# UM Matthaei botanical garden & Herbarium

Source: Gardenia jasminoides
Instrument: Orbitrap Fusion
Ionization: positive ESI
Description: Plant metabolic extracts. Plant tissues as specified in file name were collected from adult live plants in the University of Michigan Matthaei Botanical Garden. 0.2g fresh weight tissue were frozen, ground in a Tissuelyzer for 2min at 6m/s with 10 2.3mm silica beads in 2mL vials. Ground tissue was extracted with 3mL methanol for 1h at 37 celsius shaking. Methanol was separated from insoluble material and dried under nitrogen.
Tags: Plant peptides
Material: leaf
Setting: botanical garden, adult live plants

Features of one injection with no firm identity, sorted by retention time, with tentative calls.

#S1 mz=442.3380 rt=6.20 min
top [>50%]: 59.0499 [C3H7O+], 117.0912 [C6H13O2+]. high [15-50%]: 175.1328 [C9H19O3+]. mid [4-15%]: 57.0343 [C3H5O+], 115.0755 [C6H11O2+], 233.1747 [C12H25O4+], 425.3104 [C21H45O8+ loss of NH3]. low [<4%]: 99.0809.
Interpretation: [M+NH4]+ of C21H44O8, probably PPG (7), CC(O)COC(C)COC(C)COC(C)COC(C)COC(C)COC(C)CO. Likely class: Organooxygen compounds. Confidence 0.86.
Candidates for C21H44O8 [M+NH4]+, with the chance of each: PPG (7), CC(O)COC(C)COC(C)COC(C)COC(C)COC(C)COC(C)CO: 86% | CC(O)COCC(C)OCC(C)OCC(C)OCC(C)OCC(C)OCC(C)O: 3% | not listed: 11%

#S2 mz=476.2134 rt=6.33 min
top [>50%]: 72.0815 [C4H10N+]. high [15-50%]: 175.0391 [C10H7O3+], 207.0652 [C11H11O4+], 225.0757 [C11H13O5+]. mid [4-15%]: 123.0443 [C7H7O2+], 147.0440 [C9H7O2+], 179.0701 [C10H11O3+], 189.0549 [C11H9O3+], 193.0496 [C10H9O4+]. low [<4%]: 165.0547.
Interpretation: Ion formula probably C21H34NO11+. Confidence 0.61.

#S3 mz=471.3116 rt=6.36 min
top [>50%]: 173.1325 [C13H17+], 183.1169 [C14H15+], 185.1330 [C14H17+], 201.1275 [C14H17O+], 203.1427 [C14H19O+], 405.2786 [C28H37O2+ loss of CH6O3], 423.2900 [C28H39O3+ loss of CH4O2]. high [15-50%]: 145.1012 [C11H13+], 159.1170 [C12H15+], 435.2881 [C29H39O3+ loss of 2 H2O].
Interpretation: Ion formula probably C29H43O5+. Confidence 0.81.

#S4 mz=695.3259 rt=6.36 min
top [>50%]: 695.3234 [precursor]. high [15-50%]: 469.2064 [C23H33O10+]. mid [4-15%]: 467.1894 [C21H32NaO10+]. low [<4%]: 123.9297, 177.0533 [C8H10NaO3+], 221.2525, 247.0057 [C6H8NaO9+], 379.6637, 440.3251 [C27H45NaO3+•], 464.5293.
Interpretation: Ion formula probably C33H52NaO14+. Confidence 0.61.

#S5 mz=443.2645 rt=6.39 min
top [>50%]: 193.1587 [C13H21O+]. high [15-50%]: 137.0961 [C9H13O+]. mid [4-15%]: 85.0289 [C4H5O2+], 109.1016 [C8H13+], 151.0753 [C9H11O2+], 161.1323 [C12H17+], 179.1429 [C12H19O+], 189.1276 [C13H17O+], 207.1379 [C13H19O2+], 263.2005 [C17H27O2+].
Interpretation: Ion C23H39O8+, likely [M+H]+ of C23H38O8; structure open. Confidence 0.83.

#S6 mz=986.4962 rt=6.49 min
top [>50%]: 191.1794 [C14H23+], 439.3568 [C30H47O2+]. high [15-50%]: 201.1637 [C15H21+], 203.1795 [C15H23+], 205.1951 [C15H25+], 247.1692 [C16H23O2+], 261.1846 [C17H25O2+], 393.3510 [C29H45+]. mid [4-15%]: 189.1637 [C14H21+], 217.1950 [C16H25+].
Interpretation: [M+NH4]+ of C48H72O20; a weak lead is COC(=O)COC1OC2C(O)C(OC3CCC4(C)C(CCC5(C)C4CC=C4C6CC(C)(C)CCC6(C(=O)OC6OC(CO)C(O)C(O)C6O)CCC45C)C3(C)C)OC(C(=O)O)C2OC1(O)C(=O)O or something close to it. Likely class: Prenol lipids. Confidence 0.51.

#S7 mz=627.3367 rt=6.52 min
top [>50%]: 627.3359 [precursor]. high [15-50%]: 333.0782 [C11H18NaO10+]. mid [4-15%]: 335.0962 [C13H19O10+], 338.0981 [C14H19NaO8+•]. low [<4%]: 72.8992, 224.7460, 313.8234, 427.1253.
Interpretation: Ion C30H52NaO12+, likely [M+Na]+ of C30H52O12; structure open. A better scan would help confirm this. Confidence 0.82.

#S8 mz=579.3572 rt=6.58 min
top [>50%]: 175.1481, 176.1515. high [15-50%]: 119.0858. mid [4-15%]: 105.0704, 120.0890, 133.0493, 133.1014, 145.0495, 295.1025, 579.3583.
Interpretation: By mass alone: 145.0495 C6H9O4+, 133.1014 C10H13+, 119.0858 C9H11+.

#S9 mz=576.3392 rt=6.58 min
top [>50%]: 173.1325 [C13H17+], 175.1481 [C13H19+]. high [15-50%]: 119.0858 [C9H11+], 191.1429 [C13H19O+]. mid [4-15%]: 69.0705 [C5H9+], 131.0856 [C10H11+], 133.1012 [C10H13+], 158.1088, 305.1744 [C18H25O4+]. low [<4%]: 105.0704.
Interpretation: Ion formula probably C28H50NO11+. Another ion of the same compound would help confirm this. Confidence 0.72.

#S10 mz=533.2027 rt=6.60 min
top [>50%]: 167.0703 [C9H11O3+]. high [15-50%]: 175.0754 [C11H11O2+], 187.0756 [C12H11O2+], 193.0858 [C11H13O3+], 321.1115 [C20H17O4+], 341.1374 [C20H21O5+], 353.1386 [C21H21O5+]. mid [4-15%]: 191.0697 [C11H11O3+], 199.0755 [C13H11O2+], 309.1116 [C19H17O4+].
Interpretation: [M+H-H2O]+ of C27H34O12; a weak lead is COc1cc(C2Oc3c(OC)cc(C=CCO)cc3C2COC2OC(CO)C(O)C(O)C2O)cc(OC)c1O or something close to it. Likely class: 2-arylbenzofuran flavonoids. Confidence 0.52.

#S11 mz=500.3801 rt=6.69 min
top [>50%]: 59.0499 [C3H7O+], 117.0912 [C6H13O2+]. high [15-50%]: 175.1329 [C9H19O3+]. mid [4-15%]: 57.0343 [C3H5O+], 115.0756 [C6H11O2+], 233.1752 [C12H25O4+]. low [<4%]: 483.3535.
Interpretation: [M+NH4]+ of C24H50O9, probably PPG (8), CC(O)COC(C)COC(C)COC(C)COC(C)COC(C)COC(C)COC(C)CO. Likely class: Organooxygen compounds. Confidence 0.72.
Candidates for C24H50O9 [M+NH4]+, with the chance of each: PPG (8), CC(O)COC(C)COC(C)COC(C)COC(C)COC(C)COC(C)COC(C)CO: 72% | CC(O)COC(C)COC(C)COC(C)COCC(C)OCC(C)OCC(C)OCC(C)O: 6% | not listed: 22%

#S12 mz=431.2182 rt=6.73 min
top [>50%]: 246.1124 [C14H16NO3+]. high [15-50%]: 190.0498 [C10H8NO3+], 204.0655 [C11H10NO3+], 301.1181 [C16H17N2O4+], 399.1913 [C22H27N2O5+ loss of CH4O]. mid [4-15%]: 166.0862 [C9H12NO2+].
Interpretation: Ion C23H31N2O6+, likely [M+H]+ of C23H30N2O6; structure open. Confidence 0.90.

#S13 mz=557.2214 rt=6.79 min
top [>50%]: 557.2198 [precursor]. high [15-50%]: 281.0989 [C12H18NaO6+], 299.1099 [C12H20NaO7+], 367.1361 [C16H24NaO8+], 385.1464 [C16H26NaO9+]. mid [4-15%]: 195.0630 [C8H12NaO4+], 213.0725 [C8H14NaO5+], 453.1710, 471.1847. low [<4%]: 209.1531 [C13H21O2+].
Interpretation: [M+Na]+ of C24H38O13, probably CC(O)CC(=O)OC(C)CC(=O)OC(C)CC(=O)OC(C)CC(=O)OC(C)CC(=O)OC(C)CC(=O)O. Likely class: Carboxylic acids and derivatives. Confidence 0.79.
Candidates for C24H38O13 [M+Na]+, with the chance of each: CC(O)CC(=O)OC(C)CC(=O)OC(C)CC(=O)OC(C)CC(=O)OC(C)CC(=O)OC(C)CC(=O)O: 79% | not listed: 21%

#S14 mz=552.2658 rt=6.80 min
top [>50%]: 69.0342 [C4H5O+], 155.0703 [C8H11O3+]. high [15-50%]: 173.0808 [C8H13O4+], 259.1173 [C12H19O6+]. mid [4-15%]: 87.0447 [C4H7O2+], 95.0856 [C7H11+], 191.0915 [C8H15O5+], 241.1052, 277.1297, 345.1551 [C16H25O8+].
Interpretation: [M+NH4]+ of C24H38O13, probably CC(O)CC(=O)OC(C)CC(=O)OC(C)CC(=O)OC(C)CC(=O)OC(C)CC(=O)OC(C)CC(=O)O. Likely class: Carboxylic acids and derivatives. Confidence 0.78.
Candidates for C24H38O13 [M+NH4]+, with the chance of each: CC(O)CC(=O)OC(C)CC(=O)OC(C)CC(=O)OC(C)CC(=O)OC(C)CC(=O)OC(C)CC(=O)O: 78% | not listed: 22%

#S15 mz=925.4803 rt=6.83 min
top [>50%]: 85.0287 [C4H5O2+], 145.0496 [C6H9O4+], 145.1008 [C11H13+], 403.2998 [C29H39O+]. high [15-50%]: 127.0391 [C6H7O3+], 163.0595 [C6H11O5+], 173.1326 [C13H17+], 199.1479 [C15H19+], 211.1482 [C16H19+], 421.3085.
Interpretation: Ion formula probably C47H73O18+. Confidence 0.75.

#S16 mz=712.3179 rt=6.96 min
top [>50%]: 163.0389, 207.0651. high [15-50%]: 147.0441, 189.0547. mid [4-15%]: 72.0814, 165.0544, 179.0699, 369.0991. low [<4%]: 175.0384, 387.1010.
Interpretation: Candidate ion formulas, none certain: C34H50NO15+ (73% of fragment height). If right, neutral C34H46O15, [M+NH4]+. Under C34H50NO15+: main product ions: 207.0651 C11H11O4+, 189.0547 C11H9O3+, 179.0699 C10H11O3+, 165.0544 C9H9O3+, 163.0389 C9H7O3+, 147.0441 C9H7O2+.

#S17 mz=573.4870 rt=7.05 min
top [>50%]: 573.4865 [precursor]. high [15-50%]: 259.1077. mid [4-15%]: 81.0705 [C6H9+], 83.0860 [C6H11+], 95.0859 [C7H11+], 109.1014 [C8H13+], 260.1103, 279.1335, 280.1376, 294.1124.
Interpretation: The ion is C37H65O4+. Likely class: Glycerolipids. A better scan would help confirm this. Confidence 0.90.

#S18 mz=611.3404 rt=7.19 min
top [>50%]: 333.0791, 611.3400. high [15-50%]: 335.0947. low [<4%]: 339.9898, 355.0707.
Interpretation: Candidate ion formulas, none certain: C36H51O6S+ (72% of fragment height). If right, neutral C36H50O6S, [M+H]+. Under C36H51O6S+: main product ions: 335.0947 C17H19O5S+, 333.0791 C17H17O5S+.

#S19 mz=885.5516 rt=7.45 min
top [>50%]: 547.2337 [C33H31N4O4+], 607.2547 [C35H35N4O6+]. high [15-50%]: 606.2469 [C35H34N4O6+•], 885.5519 [precursor]. mid [4-15%]: 579.2603 [C34H35N4O5+], 857.5569 [C54H73N4O5+ loss of CO].
Interpretation: [M+H]+ of C55H72N4O6; a weak lead is Pheophytin-b, C=Cc1c(C)c2cc3nc(c4c5[nH]c(cc6nc(cc1[nH]2)C(C=O)=C6CC)c(C)c5C(=O)C4C(=O)OC)C(CCC(=O)OCC=C(C)CCCC(C)CCCC(C)CCCC(C)C)C3C or something close to it. Likely class: Tetrapyrroles and derivatives. Confidence 0.67.
Candidates for C55H72N4O6 [M+H]+, with the chance of each: Pheophytin-b, C=Cc1c(C)c2cc3nc(c4c5[nH]c(cc6nc(cc1[nH]2)C(C=O)=C6CC)c(C)c5C(=O)C4C(=O)OC)C(CCC(=O)OCC=C(C)CCCC(C)CCCC(C)CCCC(C)C)C3C: 67% | not listed: 33%

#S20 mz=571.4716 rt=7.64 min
top [>50%]: 571.4719 [precursor]. high [15-50%]: 55.0551 [C4H7+], 57.0707 [C4H9+], 69.0706 [C5H9+], 81.0704 [C6H9+], 83.0861 [C6H11+], 93.0704 [C7H9+], 95.0860 [C7H11+], 97.1016 [C7H13+], 121.1014 [C9H13+].
Interpretation: Ion formula probably C37H63O4+.

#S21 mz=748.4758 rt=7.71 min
top [>50%]: 277.1798 [C17H25O3+], 589.4461 [C36H61O6+]. high [15-50%]: 137.0597 [C8H9O2+], 184.0733 [C5H15NO4P+], 249.1848 [C16H25O2+], 313.2737 [C19H37O3+]. mid [4-15%]: 231.1744 [C16H23O+], 295.1904 [C17H27O4+], 351.2170 [C20H31O5+], 607.4576 [C36H63O7+].
Interpretation: Ion formula probably C38H71NO11P+. Confidence 0.52.

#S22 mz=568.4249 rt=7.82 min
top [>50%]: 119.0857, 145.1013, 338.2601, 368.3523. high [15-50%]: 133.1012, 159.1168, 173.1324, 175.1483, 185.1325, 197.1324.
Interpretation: Candidate ion formulas, none certain: C29H62NO7S+ (95% of fragment height). By mass alone: 173.1324 C13H17+, 159.1168 C12H15+, 145.1013 C11H13+, 133.1012 C10H13+, 119.0857 C9H11+.

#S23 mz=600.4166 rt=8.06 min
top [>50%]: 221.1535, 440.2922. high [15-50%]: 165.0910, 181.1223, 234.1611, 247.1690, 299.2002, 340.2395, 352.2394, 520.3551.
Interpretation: No confident match or formula.

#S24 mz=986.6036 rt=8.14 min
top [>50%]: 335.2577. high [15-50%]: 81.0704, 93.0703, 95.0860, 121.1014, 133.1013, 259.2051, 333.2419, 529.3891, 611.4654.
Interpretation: By mass alone: 133.1013 C10H13+, 121.1014 C9H13+, 95.0860 C7H11+, 93.0703 C7H9+, 81.0704 C6H9+.

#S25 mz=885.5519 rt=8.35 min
top [>50%]: 547.2336 [C33H31N4O4+], 607.2545 [C35H35N4O6+]. high [15-50%]: 606.2469 [C35H34N4O6+•], 885.5518 [precursor]. mid [4-15%]: 579.2598 [C34H35N4O5+], 857.5549 [C54H73N4O5+ loss of CO].
Interpretation: [M+H]+ of C55H72N4O6; a weak lead is Pheophytin-b, C=Cc1c(C)c2cc3nc(c4c5[nH]c(cc6nc(cc1[nH]2)C(C=O)=C6CC)c(C)c5C(=O)C4C(=O)OC)C(CCC(=O)OCC=C(C)CCCC(C)CCCC(C)CCCC(C)C)C3C or something close to it. Likely class: Tetrapyrroles and derivatives. Confidence 0.67.
Candidates for C55H72N4O6 [M+H]+, with the chance of each: Pheophytin-b, C=Cc1c(C)c2cc3nc(c4c5[nH]c(cc6nc(cc1[nH]2)C(C=O)=C6CC)c(C)c5C(=O)C4C(=O)OC)C(CCC(=O)OCC=C(C)CCCC(C)CCCC(C)CCCC(C)C)C3C: 67% | not listed: 33%

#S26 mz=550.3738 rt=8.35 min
top [>50%]: 265.1796 [C16H25O3+]. high [15-50%]: 135.0804 [C9H11O+]. mid [4-15%]: 173.0961 [C12H13O+], 253.1433 [C14H21O4+], 309.2057 [C18H29O4+]. low [<4%]: 131.1067, 175.1117.
Interpretation: Tentatively CCCCOCCOCC(O)COc1ccc(C(C)(C)c2ccc(OCC(O)COCCCC)cc2)cc1 (C31H48O7, [M+NH4]+). Likely class: Benzene and substituted derivatives. Confidence 0.65.
Candidates for C31H48O7 [M+NH4]+, with the chance of each: CCCCOCCOCC(O)COc1ccc(C(C)(C)c2ccc(OCC(O)COCCCC)cc2)cc1: 65% | CC(C)COCCOCC(O)COc1ccc(C(C)(C)c2ccc(OCC(O)COCC(C)C)cc2)cc1 (in silico): 3% | not listed: 32%

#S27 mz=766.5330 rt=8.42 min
top [>50%]: 89.0602 [C4H9O2+], 133.0860 [C6H13O3+]. high [15-50%]: 71.0862 [C5H11+], 85.1017 [C6H13+], 87.0446 [C4H7O2+], 177.1122 [C8H17O4+], 195.0031, 247.2055 [C17H27O+], 291.2319 [C19H31O2+], 501.3984.
Interpretation: [M+NH4]+ of C39H72O13; a weak lead is CCCCCCCCCc1ccc(OCCOCCOCCOCCOCCOCCOCCOCCOCCOCCOCCOCCO)cc1 or something close to it. Confidence 0.52.
Candidates for C39H72O13 [M+NH4]+, with the chance of each: CCCCCCCCCc1ccc(OCCOCCOCCOCCOCCOCCOCCOCCOCCOCCOCCOCCO)cc1: 33% | CCCCCCC(C)(C)c1ccc(OCCOCCOCCOCCOCCOCCOCCOCCOCCOCCOCCOCCO)cc1: 4% | not listed: 63%

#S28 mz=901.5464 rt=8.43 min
top [>50%]: 605.2393 [C35H33N4O6+], 623.2495 [C35H35N4O7+]. high [15-50%]: 545.2181 [C33H29N4O4+], 563.2284 [C33H31N4O5+], 622.2418 [C35H34N4O7+•], 901.5437 [precursor]. mid [4-15%]: 517.2238, 529.2216 [C32H33O7+], 573.2133 [C34H29N4O5+], 595.2566.
Interpretation: Ion formula probably C55H73N4O7+. Confidence 0.64.
Candidates for C55H72N4O7 [M+H]+, with the chance of each: C=Cc1c(C)c2cc3nc(c4c5[nH]c(cc6nc(cc1[nH]2)C(C=O)=C6CC)c(C)c5C(=O)C4(O)C(=O)OC)C(CCC(=O)OCC=C(C)CCCC(C)CCCC(C)CCCC(C)C)C3C: 43% | not listed: 57%

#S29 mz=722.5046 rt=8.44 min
top [>50%]: 89.0602 [C4H9O2+], 133.0860 [C6H13O3+]. high [15-50%]: 71.0862 [C5H11+], 85.1017 [C6H13+], 87.0446 [C4H7O2+], 177.1122 [C8H17O4+], 247.2056 [C17H27O+], 291.2317 [C19H31O2+]. mid [4-15%]: 57.0707 [C4H9+], 131.0704 [C6H11O3+].
Interpretation: [M+NH4]+ of C37H68O12; a weak lead is CCCCCCCCCc1ccc(OCCOCCOCCOCCOCCOCCOCCOCCOCCOCCOCCO)cc1 or something close to it. Likely class: Phenol ethers. Confidence 0.53.
Candidates for C37H68O12 [M+NH4]+, with the chance of each: CCCCCCCCCc1ccc(OCCOCCOCCOCCOCCOCCOCCOCCOCCOCCOCCO)cc1: 37% | CCCCCCC(C)(C)c1ccc(OCCOCCOCCOCCOCCOCCOCCOCCOCCOCCOCCO)cc1: 11% | CCC(C)CCC(CC)c1ccc(OCCOCCOCCOCCOCCOCCOCCOCCOCCOCCOCCO)cc1: 6% | not listed: 46%

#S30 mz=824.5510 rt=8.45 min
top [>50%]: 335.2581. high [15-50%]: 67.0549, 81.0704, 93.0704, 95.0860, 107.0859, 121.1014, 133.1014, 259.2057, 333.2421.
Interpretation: By mass alone: 133.1014 C10H13+, 121.1014 C9H13+, 107.0859 C8H11+, 95.0860 C7H11+, 93.0704 C7H9+, 81.0704 C6H9+.
